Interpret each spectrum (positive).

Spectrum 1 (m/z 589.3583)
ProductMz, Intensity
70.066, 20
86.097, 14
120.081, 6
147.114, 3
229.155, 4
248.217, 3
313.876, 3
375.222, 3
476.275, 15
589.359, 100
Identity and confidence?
Fragments with one fitting formula: 120.081 C8H10N+, 86.097 C5H12N+. Elutes at 607 s.

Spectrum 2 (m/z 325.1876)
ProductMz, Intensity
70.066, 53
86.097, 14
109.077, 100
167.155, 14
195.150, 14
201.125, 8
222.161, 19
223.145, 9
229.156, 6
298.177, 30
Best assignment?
Losses from the precursor: HCN to 298.177. Fragments with one fitting formula: 167.155 C10H19N2+, 109.077 C6H9N2+, 86.097 C5H12N+. Elutes at 557 s.

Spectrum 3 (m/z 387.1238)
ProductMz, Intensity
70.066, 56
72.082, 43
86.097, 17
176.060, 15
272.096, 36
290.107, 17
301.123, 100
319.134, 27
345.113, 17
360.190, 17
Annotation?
Losses from the precursor: C2H2O to 345.113, C3H2O3 to 301.123. Fragments with one fitting formula: 86.097 C5H12N+. Elutes at 598 s.

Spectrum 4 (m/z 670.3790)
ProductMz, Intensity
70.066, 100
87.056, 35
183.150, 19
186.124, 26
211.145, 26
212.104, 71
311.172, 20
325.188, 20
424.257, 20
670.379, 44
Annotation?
Tentative composition C30H52N7O10+. Elutes at 546 s.
Peaks: 670.379 precursor | 424.257 C20H34N5O5+ | 325.188 C15H25N4O4+ | 212.104 C9H14N3O3+ | 211.145 C11H19N2O2+ | 186.124 C8H16N3O2+ | 183.150 C10H19N2O+ | 87.056 C3H7N2O+ | 70.066 C4H8N+

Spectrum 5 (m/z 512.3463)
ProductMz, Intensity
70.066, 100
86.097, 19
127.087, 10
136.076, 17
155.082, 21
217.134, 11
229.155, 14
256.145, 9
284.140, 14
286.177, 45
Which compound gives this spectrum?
Tentative composition C25H46N5O6+. This spectrum alone may not be enough to confirm it. Elutes at 555 s.
Peaks: 286.177 C13H24N3O4+ | 256.145 C15H18N3O+ | 229.155 C11H21N2O3+ | 217.134 C13H17N2O+ | 155.082 C7H11N2O2+ | 136.076 C8H10NO+ | 127.087 C6H11N2O+ | 86.097 C5H12N+ | 70.066 C4H8N+

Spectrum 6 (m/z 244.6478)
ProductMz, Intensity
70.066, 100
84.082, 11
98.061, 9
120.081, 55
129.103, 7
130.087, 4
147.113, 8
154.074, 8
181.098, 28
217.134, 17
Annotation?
No annotation. Elutes at 592 s.

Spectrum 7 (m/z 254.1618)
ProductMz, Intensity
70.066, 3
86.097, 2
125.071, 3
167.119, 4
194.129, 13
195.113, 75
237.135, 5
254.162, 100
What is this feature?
[M+H]+ of C11H19N5O2; a weak lead is Verpacamide A, NC(N)=NCCCC1NC(=O)C2CCCN2C1=O or something close to it. Elutes at 576 s.
Peaks: 254.162 precursor | 237.135 C11H17N4O2+ (NH3 lost) | 195.113 C10H15N2O2+ (CH5N3 lost) | 194.129 C10H16N3O+ (CH4N2O lost) | 167.119 C9H15N2O+ (C2H5N3O lost)
Chance of each structure for C11H19N5O2 [M+H]+: 60% Verpacamide A, NC(N)=NCCCC1NC(=O)C2CCCN2C1=O | 40% not listed

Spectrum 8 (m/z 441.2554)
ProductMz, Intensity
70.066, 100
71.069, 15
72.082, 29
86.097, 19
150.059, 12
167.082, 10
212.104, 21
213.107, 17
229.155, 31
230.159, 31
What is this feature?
Likely formula C20H33N5O6 ([M+H]+, ion C20H34N5O6+). What was isolated is the M+1 isotope of that ion. Elutes at 537 s.

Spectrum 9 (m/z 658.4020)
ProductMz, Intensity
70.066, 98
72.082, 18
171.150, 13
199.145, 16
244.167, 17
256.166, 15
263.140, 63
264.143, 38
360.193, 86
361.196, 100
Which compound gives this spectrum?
Likely formula C34H52N6O7 ([M+H]+, ion C34H53N6O7+). What was isolated is the M+1 isotope of that ion. Elutes at 539 s.

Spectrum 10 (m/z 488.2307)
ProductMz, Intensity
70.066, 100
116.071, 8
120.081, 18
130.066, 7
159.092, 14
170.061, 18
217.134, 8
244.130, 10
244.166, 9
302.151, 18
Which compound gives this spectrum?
Likely NC(Cc1c[nH]c2ccccc12)C(=O)N1CCCC1C(=O)NC(Cc1c[nH]c2ccccc12)C(=O)O or a close isomer (C27H29N5O4, [M+H]+). Elutes at 603 s.
Peaks: 302.151 C16H20N3O3+ (C11H10N2O lost) | 244.166 C11H22N3O3+ | 244.130 C10H18N3O4+ | 217.134 C13H17N2O+ | 170.061 C11H8NO+ | 159.092 C10H11N2+ | 130.066 C9H8N+ | 120.081 C8H10N+ | 116.071 C5H10NO2+ | 70.066 C4H8N+
Chance of each structure for C27H29N5O4 [M+H]+: 71% NC(Cc1c[nH]c2ccccc12)C(=O)N1CCCC1C(=O)NC(Cc1c[nH]c2ccccc12)C(=O)O | 29% not listed

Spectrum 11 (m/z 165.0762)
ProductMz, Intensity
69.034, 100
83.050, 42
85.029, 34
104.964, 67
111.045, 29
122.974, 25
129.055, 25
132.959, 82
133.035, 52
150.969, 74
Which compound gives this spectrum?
Composition C6H13O5+; not identified further. Some main peaks are unassigned, so the spectrum may be mixed. Elutes at 534 s.

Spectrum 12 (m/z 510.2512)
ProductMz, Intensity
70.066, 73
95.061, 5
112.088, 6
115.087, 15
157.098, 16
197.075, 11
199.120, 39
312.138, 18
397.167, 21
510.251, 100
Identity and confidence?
Fragments with one fitting formula: 157.098 C7H13N2O2+, 115.087 C5H11N2O+, 112.088 C5H10N3+, 95.061 C5H7N2+. Elutes at 545 s.

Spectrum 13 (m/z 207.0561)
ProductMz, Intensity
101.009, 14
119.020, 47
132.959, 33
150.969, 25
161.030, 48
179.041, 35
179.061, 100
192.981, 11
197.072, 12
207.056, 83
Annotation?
[M+H-H2O]+ of C13H8N2O2, probably phenazine-1-carboxylic acid, O=C(O)c1cccc2nc3ccccc3nc12. Some main peaks are unassigned, so the spectrum may be mixed. Elutes at 586 s.

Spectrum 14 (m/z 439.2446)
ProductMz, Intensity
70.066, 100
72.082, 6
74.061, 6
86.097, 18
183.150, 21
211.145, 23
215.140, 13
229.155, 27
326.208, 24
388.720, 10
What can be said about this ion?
Fragments with one fitting formula: 86.097 C5H12N+. Elutes at 567 s.

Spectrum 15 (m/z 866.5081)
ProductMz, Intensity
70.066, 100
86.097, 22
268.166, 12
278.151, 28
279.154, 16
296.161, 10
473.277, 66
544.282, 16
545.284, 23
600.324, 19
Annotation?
Fragments with one fitting formula: 86.097 C5H12N+. Elutes at 587 s.

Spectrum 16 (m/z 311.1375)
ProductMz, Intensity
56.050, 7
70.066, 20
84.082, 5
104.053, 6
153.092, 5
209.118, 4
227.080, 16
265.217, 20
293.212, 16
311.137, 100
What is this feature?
Fragments with one fitting formula: 153.092 C9H13O2+. Elutes at 593 s.

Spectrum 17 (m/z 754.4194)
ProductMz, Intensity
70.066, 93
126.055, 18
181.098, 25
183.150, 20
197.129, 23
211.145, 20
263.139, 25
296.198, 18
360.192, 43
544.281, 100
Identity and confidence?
Likely formula C35H59N7O9S ([M+H]+, ion C35H60N7O9S+). Elutes at 554 s.
Peaks: 296.198 C15H26N3O3+ | 263.139 C12H17N5O2+• | 211.145 C11H19N2O2+ | 197.129 C10H17N2O2+ | 183.150 C10H19N2O+ | 181.098 C9H13N2O2+ | 126.055 C6H8NO2+ | 70.066 C4H8N+

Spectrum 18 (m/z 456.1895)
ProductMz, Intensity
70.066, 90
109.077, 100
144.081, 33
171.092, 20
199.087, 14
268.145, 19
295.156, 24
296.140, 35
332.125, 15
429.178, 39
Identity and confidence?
Tentative composition C22H26N5O6+. Elutes at 580 s.
Peaks: 429.178 C21H25N4O6+ (HCN lost) | 332.125 C16H18N3O5+ (C6H8N2O lost) | 296.140 C17H18N3O2+ (C5H8N2O4 lost) | 268.145 C16H18N3O+ (C6H8N2O5 lost) | 199.087 C12H11N2O+ | 171.092 C11H11N2+ | 144.081 C10H10N+ | 109.077 C6H9N2+ | 70.066 C4H8N+

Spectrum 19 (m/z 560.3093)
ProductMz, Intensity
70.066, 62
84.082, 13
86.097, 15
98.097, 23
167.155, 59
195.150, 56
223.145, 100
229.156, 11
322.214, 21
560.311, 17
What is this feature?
Tentative composition C28H42N5O7+. Elutes at 538 s.
Peaks: 560.311 precursor | 322.214 C17H28N3O3+ | 229.156 C11H21N2O3+ | 223.145 C12H19N2O2+ | 195.150 C11H19N2O+ | 167.155 C10H19N2+ | 98.097 C6H12N+ | 86.097 C5H12N+ | 84.082 C5H10N+ | 70.066 C4H8N+

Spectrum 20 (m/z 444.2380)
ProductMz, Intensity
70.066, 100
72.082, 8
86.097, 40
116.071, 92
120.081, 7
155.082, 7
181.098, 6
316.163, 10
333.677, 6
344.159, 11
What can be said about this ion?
Fragments with one fitting formula: 155.082 C7H11N2O2+, 120.081 C8H10N+, 116.071 C5H10NO2+, 86.097 C5H12N+. Elutes at 605 s.

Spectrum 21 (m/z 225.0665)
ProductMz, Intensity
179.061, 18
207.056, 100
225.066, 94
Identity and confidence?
Likely phenazine-1-carboxylic acid, O=C(O)c1cccc2nc3ccccc3nc12 or a close isomer (C13H8N2O2, [M+H]+). Elutes at 614 s.
Peaks: 225.066 precursor | 207.056 C13H7N2O+ (H2O lost) | 179.061 C12H7N2+ (CH2O2 lost)
Chance of each structure for C13H8N2O2 [M+H]+: 45% phenazine-1-carboxylic acid, O=C(O)c1cccc2nc3ccccc3nc12 | 55% not listed

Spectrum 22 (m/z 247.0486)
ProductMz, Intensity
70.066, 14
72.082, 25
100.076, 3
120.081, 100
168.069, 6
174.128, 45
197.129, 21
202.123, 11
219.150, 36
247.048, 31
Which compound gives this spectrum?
Composition C13H8N2NaO2+; not identified further. Another ion of the same compound would help confirm this. Some main peaks are unassigned, so the spectrum may be mixed. Elutes at 545 s.

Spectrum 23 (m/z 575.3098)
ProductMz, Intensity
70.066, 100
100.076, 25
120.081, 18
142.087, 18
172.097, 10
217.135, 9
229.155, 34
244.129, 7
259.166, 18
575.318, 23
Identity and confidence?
Fragments with one fitting formula: 172.097 C8H14NO3+, 142.087 C7H12NO2+, 120.081 C8H10N+, 100.076 C5H10NO+. Elutes at 565 s.

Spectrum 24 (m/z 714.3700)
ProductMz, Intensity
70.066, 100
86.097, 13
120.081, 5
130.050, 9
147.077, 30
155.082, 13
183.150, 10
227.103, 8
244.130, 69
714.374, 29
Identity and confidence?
Fragments with one fitting formula: 155.082 C7H11N2O2+, 147.077 C5H11N2O3+, 130.050 C5H8NO3+, 86.097 C5H12N+. Elutes at 606 s.

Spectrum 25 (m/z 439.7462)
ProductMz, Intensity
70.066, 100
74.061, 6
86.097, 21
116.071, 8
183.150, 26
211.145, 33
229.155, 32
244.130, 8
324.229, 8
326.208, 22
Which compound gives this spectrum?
Fragments with one fitting formula: 116.071 C5H10NO2+, 86.097 C5H12N+. Elutes at 577 s.

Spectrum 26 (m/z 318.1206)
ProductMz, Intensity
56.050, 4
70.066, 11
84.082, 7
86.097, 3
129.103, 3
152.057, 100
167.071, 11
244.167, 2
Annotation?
Candidate ion formulas, none certain: C14H24NO3S2+ (score 0.09, explains 60%). Fragments with one fitting formula: 167.071 C9H11O3+, 84.082 C5H10N+. Elutes at 608 s.

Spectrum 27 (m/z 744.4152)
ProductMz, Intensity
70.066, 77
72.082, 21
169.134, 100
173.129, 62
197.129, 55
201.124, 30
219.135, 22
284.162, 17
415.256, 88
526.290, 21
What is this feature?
Fragments with one fitting formula: 173.129 C8H17N2O2+, 169.134 C9H17N2O+. Elutes at 561 s.

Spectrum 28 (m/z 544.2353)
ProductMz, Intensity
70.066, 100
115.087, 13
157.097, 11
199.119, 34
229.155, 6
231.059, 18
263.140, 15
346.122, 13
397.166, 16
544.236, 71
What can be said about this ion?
Fragments with one fitting formula: 157.097 C7H13N2O2+, 115.087 C5H11N2O+. Elutes at 569 s.

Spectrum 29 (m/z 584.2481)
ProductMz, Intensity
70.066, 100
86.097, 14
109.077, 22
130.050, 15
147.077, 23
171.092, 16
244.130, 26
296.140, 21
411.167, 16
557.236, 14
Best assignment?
Tentative composition C30H35N5NaO6+. Another ion of the same compound would help confirm this. Elutes at 559 s.
Peaks: 296.140 C17H18N3O2+ | 244.130 C10H18N3O4+ | 171.092 C11H11N2+ | 147.077 C5H11N2O3+ | 130.050 C5H8NO3+ | 109.077 C6H9N2+ | 86.097 C5H12N+ | 70.066 C4H8N+

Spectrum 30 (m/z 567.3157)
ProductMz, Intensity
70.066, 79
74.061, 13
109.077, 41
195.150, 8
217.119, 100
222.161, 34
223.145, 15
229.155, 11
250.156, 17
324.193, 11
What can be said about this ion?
Fragments with one fitting formula: 109.077 C6H9N2+. Elutes at 574 s.

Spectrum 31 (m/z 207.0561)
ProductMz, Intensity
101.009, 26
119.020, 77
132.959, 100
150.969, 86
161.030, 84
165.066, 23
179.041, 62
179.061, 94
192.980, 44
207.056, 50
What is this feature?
Tentative composition C13H7N2O+. Some main peaks are unassigned, so the spectrum may be mixed. Elutes at 547 s.

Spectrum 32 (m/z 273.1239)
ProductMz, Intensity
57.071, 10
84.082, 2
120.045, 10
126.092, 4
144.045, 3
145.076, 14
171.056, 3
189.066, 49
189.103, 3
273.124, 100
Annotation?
Likely formula C15H16N2O3 ([M+H]+, ion C15H17N2O3+). Elutes at 606 s.
Peaks: 273.124 precursor | 189.103 C11H13N2O+ (C4H4O2 lost) | 189.066 C10H9N2O2+ (C5H8O lost) | 171.056 C10H7N2O+ (C5H10O2 lost) | 145.076 C9H9N2+ (C6H8O3 lost) | 144.045 C9H6NO+ (C6H11NO2 lost) | 126.092 C7H12NO+ (C8H5NO2 lost) | 120.045 C7H6NO+ (C8H11NO2 lost) | 84.082 C5H10N+ (C10H7NO3 lost) | 57.071 C4H9+

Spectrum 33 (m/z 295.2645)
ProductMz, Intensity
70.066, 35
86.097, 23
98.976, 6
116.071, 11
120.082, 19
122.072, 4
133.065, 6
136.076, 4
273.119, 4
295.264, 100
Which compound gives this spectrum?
Fragments with one fitting formula: 86.097 C5H12N+. Elutes at 578 s.

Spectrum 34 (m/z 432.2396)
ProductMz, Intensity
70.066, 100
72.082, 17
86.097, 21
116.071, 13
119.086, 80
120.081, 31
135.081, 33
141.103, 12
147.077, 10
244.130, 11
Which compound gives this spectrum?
Fragments with one fitting formula: 147.077 C5H11N2O3+, 141.103 C7H13N2O+, 135.081 C9H11O+, 120.081 C8H10N+, 119.086 C9H11+, 116.071 C5H10NO2+, 86.097 C5H12N+. Elutes at 585 s.

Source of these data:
Sample origin: Pseudomonas plecoglossicida
MS platform: Q Exactive
Preparation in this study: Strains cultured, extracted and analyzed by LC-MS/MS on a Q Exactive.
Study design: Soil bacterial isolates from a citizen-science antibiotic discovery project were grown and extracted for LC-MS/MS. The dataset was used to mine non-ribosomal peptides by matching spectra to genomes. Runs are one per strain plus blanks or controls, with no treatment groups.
This injection: strain: YNA158
Project: Tiny Earth JGI strains Batch 1
